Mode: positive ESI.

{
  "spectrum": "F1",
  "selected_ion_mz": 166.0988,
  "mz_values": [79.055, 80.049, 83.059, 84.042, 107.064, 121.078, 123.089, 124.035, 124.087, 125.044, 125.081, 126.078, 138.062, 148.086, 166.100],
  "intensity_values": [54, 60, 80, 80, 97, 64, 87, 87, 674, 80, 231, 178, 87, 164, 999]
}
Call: Neutral losses: C2H2O to 124.087. Low-mass fragments fit 79.055 C6H7+. RT = 13.1 min

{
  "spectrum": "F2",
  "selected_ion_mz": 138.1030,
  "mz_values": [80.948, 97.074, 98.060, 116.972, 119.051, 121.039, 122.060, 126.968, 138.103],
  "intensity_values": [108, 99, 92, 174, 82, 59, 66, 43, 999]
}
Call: Ion formula probably C7H12N3+. This scan alone may not settle the call. RT = 13.5 min

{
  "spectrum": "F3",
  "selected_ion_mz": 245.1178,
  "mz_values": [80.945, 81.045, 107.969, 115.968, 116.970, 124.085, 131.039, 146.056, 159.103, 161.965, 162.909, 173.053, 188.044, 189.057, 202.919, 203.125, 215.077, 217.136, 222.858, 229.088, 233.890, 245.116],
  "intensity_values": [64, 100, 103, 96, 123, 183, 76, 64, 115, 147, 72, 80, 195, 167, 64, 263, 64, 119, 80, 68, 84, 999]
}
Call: Ion formula probably C15H17O3+. This scan alone may not settle the call. RT = 13.1 min

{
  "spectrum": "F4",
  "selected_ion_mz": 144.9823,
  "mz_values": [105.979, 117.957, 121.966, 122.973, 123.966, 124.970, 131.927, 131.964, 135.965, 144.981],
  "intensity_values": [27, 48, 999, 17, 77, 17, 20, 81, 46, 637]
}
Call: Likely inorganic or metal-containing ion. RT = 13.5 min

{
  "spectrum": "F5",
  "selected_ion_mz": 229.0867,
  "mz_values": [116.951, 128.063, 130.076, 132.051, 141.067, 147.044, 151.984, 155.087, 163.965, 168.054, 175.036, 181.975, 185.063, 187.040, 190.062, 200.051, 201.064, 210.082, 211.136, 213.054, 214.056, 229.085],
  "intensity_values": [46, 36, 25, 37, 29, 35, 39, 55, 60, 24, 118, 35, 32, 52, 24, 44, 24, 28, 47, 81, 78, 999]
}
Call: Ion formula probably C14H13O3+. RT = 13.1 min

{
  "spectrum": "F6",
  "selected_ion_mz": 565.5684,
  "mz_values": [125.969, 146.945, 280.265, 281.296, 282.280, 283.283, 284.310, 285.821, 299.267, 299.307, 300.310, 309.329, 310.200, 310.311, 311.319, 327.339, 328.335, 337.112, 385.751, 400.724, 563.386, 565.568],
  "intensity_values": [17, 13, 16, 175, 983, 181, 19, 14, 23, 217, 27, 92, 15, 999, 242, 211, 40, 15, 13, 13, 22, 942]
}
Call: Likely N-[2-(hexadecanoylamino)ethyl]octadecanamide, CCCCCCCCCCCCCCCCCC(=O)NCCNC(=O)CCCCCCCCCCCCCCC or a close isomer (C36H72N2O2, [M+H]+). RT = 13.1 min.
Chance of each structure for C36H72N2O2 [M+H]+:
- N-[2-(hexadecanoylamino)ethyl]octadecanamide, CCCCCCCCCCCCCCCCCC(=O)NCCNC(=O)CCCCCCCCCCCCCCC, p=73%
- other, p=27%
Fragment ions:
- m/z 565.568 C36H73N2O2+ precursor
- m/z 327.339 C20H43N2O+
- m/z 310.311 C20H40NO+
- m/z 299.307 C18H39N2O+
- m/z 282.280 C18H36NO+
- m/z 281.296 C18H37N2+

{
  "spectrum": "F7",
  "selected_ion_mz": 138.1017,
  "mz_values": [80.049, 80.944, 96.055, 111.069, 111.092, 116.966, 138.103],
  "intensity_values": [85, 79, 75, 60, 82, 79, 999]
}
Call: Likely formula C7H11N3 ([M+H]+, ion C7H12N3+). This scan alone may not settle the call. RT = 13.5 min.
Chance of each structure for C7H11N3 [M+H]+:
- Isaxonine, CC(C)Nc1ncccn1, p=28%
- 2-methyl-1,2,3,4-tetrahydroimidazo[1,5-a]pyrimidine, CC1CCn2cncc2N1, p=4%
- other, p=68%
Fragment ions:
- m/z 138.103 C7H12N3+ precursor
- m/z 111.092 C6H11N2+ (loss of HCN)
- m/z 96.055 C4H6N3+ (loss of C3H6)
- m/z 80.049 C5H6N+ (loss of C2H6N2)

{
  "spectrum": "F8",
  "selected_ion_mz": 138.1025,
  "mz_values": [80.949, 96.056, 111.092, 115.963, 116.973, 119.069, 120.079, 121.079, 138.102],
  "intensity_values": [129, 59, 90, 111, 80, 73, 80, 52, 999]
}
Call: Likely formula C7H11N3 ([M+H]+, ion C7H12N3+). RT = 13.3 min

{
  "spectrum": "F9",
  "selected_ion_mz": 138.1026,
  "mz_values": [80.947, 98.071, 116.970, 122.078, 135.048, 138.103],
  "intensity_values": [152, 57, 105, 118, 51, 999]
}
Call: Ion formula probably C7H12N3+. RT = 13.3 min

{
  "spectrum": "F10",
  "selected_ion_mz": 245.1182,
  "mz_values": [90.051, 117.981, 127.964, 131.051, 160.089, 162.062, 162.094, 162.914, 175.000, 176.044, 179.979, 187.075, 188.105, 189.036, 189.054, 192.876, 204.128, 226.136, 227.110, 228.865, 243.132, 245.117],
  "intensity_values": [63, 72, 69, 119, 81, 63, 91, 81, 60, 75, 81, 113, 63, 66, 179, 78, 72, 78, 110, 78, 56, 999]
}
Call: Ion formula probably C15H17O3+. This scan alone may not settle the call. RT = 13.2 min

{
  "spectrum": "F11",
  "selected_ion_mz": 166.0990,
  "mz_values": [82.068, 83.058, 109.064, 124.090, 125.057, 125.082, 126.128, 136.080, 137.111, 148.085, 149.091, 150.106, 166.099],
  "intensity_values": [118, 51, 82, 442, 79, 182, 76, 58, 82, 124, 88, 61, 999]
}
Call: Ion formula probably C8H12N3O+. This scan alone may not settle the call. RT = 13.1 min

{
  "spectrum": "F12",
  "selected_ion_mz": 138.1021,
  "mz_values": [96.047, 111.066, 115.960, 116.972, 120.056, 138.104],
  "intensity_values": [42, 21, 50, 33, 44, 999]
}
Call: Ion formula probably C7H12N3+. RT = 13.3 min

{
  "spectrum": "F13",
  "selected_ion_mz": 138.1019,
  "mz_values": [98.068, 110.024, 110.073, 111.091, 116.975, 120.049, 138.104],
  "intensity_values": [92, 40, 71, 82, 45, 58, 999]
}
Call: Ion formula probably C7H12N3+. This scan alone may not settle the call. RT = 13.3 min

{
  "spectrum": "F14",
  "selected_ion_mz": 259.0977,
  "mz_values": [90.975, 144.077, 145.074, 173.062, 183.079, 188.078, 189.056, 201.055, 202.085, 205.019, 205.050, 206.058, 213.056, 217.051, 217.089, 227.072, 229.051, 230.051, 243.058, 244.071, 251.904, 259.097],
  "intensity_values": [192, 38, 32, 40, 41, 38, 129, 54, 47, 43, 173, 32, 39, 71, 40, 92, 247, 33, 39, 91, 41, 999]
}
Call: Likely formula C15H14O4 ([M+H]+, ion C15H15O4+). RT = 13.1 min.
Chance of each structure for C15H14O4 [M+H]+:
- Ptaeroxylin, CC1=CCc2c(cc3oc(C)cc(=O)c3c2O)OC1, p=10%
- other, p=90%
Fragment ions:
- m/z 259.097 C15H15O4+ precursor
- m/z 229.051 C13H9O4+ (loss of C2H6)
- m/z 227.072 C14H11O3+ (loss of CH4O)
- m/z 217.051 C12H9O4+ (loss of C3H6)
- m/z 213.056 C13H9O3+ (loss of C2H6O)
- m/z 205.050 C11H9O4+ (loss of C4H6)
- m/z 201.055 C12H9O3+ (loss of C3H6O)
- m/z 189.056 C11H9O3+ (loss of C4H6O)

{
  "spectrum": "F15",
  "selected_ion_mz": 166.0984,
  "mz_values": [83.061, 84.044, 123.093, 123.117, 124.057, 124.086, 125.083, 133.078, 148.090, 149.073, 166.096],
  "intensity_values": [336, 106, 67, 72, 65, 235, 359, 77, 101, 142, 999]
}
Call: Ion formula probably C8H12N3O+. This scan alone may not settle the call. RT = 13.2 min.
Fragment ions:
- m/z 166.096 C8H12N3O+ precursor
- m/z 124.086 C6H10N3+ (loss of C2H2O)
- m/z 123.093 C7H11N2+ (loss of HNCO)
- m/z 84.044 C4H6NO+ (loss of C4H6N2)
- m/z 83.061 C4H7N2+ (loss of C4H5NO)

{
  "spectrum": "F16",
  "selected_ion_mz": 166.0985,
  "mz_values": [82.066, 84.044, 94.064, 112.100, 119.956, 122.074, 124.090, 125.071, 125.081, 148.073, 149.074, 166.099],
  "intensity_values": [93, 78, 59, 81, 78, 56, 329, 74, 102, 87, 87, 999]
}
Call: Low-mass fragments fit 84.044 C4H6NO+, 82.066 C5H8N+. RT = 13.1 min

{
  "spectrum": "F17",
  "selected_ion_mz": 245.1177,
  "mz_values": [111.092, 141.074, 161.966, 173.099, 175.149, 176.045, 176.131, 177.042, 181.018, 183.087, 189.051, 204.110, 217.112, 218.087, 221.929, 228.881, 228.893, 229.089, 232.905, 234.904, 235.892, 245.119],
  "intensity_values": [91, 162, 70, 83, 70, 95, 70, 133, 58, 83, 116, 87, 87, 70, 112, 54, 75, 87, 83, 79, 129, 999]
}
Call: Ion formula probably C15H17O3+. This scan alone may not settle the call. RT = 13.3 min

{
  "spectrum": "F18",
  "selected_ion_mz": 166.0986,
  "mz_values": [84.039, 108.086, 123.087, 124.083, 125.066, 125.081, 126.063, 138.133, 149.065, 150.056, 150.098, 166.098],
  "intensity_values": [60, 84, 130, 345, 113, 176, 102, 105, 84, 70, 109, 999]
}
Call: Ion formula probably C8H12N3O+. This scan alone may not settle the call. RT = 13.5 min

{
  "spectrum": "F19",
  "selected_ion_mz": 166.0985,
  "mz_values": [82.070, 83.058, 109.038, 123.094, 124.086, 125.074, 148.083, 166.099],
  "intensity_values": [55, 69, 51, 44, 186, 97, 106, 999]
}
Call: Ion formula probably C8H12N3O+. This scan alone may not settle the call. RT = 13.4 min

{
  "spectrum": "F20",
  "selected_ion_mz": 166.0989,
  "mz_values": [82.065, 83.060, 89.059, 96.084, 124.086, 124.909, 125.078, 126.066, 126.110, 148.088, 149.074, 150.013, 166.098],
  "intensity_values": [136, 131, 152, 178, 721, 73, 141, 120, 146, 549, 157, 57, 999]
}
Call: Neutral losses: NH3 to 149.074, H2O to 148.088. Ranked ion formulas (unconfirmed): C8H12N3O+ 0.74. If right, neutral C8H11N3O, [M+H]+. If C8H12N3O+: peaks explained: 148.088 C8H10N3+, 126.066 C5H8N3O+, 124.086 C6H10N3+, 83.060 C4H7N2+, 82.065 C5H8N+. RT = 13.5 min

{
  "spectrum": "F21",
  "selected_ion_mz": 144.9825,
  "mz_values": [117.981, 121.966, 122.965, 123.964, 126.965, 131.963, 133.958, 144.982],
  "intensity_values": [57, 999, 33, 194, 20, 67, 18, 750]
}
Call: Likely inorganic or metal-containing ion. RT = 13.5 min

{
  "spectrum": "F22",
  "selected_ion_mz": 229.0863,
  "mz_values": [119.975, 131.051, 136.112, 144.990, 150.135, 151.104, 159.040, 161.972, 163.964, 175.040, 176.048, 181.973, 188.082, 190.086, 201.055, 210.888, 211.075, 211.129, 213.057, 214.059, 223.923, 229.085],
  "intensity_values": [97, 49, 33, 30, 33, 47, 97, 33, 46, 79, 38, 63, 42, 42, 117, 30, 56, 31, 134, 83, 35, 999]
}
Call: Composition C14H13O3+; not identified further. RT = 13.5 min

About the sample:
Species: Citrus sinensis
Acquired on: maXis 4G
Preparation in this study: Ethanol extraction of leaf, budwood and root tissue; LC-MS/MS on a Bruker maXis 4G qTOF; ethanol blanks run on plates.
Run details: disease rating: 4; extract: ethanol; strain: Parson Brown scion; genotype: rootstock Sour Orange; health: Sick; material: Roots; setting: orchard grove
Project: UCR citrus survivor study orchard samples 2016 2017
